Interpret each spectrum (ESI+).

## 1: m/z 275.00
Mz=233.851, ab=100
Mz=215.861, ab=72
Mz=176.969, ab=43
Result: Reads as inorganic or metal-containing ion. This scan alone may not settle the call. Elutes at 18.3 min.

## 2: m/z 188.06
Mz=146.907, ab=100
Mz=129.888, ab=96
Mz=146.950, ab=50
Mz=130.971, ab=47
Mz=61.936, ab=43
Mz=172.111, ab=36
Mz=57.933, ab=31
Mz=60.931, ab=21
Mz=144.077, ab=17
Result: Reads as inorganic or metal-containing ion. This scan alone may not settle the call. Elutes at 18.4 min.

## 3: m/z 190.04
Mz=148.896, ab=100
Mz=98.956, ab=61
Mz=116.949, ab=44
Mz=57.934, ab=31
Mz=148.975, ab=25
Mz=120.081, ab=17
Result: Reads as inorganic or metal-containing ion. This scan alone may not settle the call. Elutes at 18.4 min.

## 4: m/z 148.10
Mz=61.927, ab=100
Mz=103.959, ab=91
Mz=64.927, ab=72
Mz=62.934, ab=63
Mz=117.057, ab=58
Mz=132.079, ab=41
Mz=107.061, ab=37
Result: Reads as inorganic or metal-containing ion. This scan alone may not settle the call. Elutes at 18.4 min.

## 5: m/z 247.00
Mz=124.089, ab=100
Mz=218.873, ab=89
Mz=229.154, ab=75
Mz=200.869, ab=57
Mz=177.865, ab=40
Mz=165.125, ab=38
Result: Reads as inorganic or metal-containing ion. This scan alone may not settle the call. Elutes at 18.3 min.

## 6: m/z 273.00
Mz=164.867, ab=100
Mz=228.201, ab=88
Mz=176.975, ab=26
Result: Reads as inorganic or metal-containing ion. This scan alone may not settle the call. Elutes at 18.3 min.

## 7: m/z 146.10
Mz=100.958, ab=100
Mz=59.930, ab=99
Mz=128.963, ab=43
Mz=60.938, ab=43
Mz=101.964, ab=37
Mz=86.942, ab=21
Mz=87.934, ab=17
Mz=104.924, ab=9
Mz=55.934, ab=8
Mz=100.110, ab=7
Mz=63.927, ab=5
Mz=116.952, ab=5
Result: Reads as inorganic or metal-containing ion. Elutes at 18.4 min.

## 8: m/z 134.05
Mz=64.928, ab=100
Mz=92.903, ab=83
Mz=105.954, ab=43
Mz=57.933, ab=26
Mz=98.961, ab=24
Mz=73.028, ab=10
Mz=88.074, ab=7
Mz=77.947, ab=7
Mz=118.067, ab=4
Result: Reads as inorganic or metal-containing ion. Elutes at 18.4 min.

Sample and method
Sample origin: Mus musculus
Mass spectrometer: ABI Sciex 5600 TripleTOF
Run details: material: serum; genotype: Ahr heterozygous (Ahr+/-); treatment: none (chow diet); chromatography: Reversed phase; ACQUITY UPLC BEH C18 (100 x 2.1mm,1.7um)
Title: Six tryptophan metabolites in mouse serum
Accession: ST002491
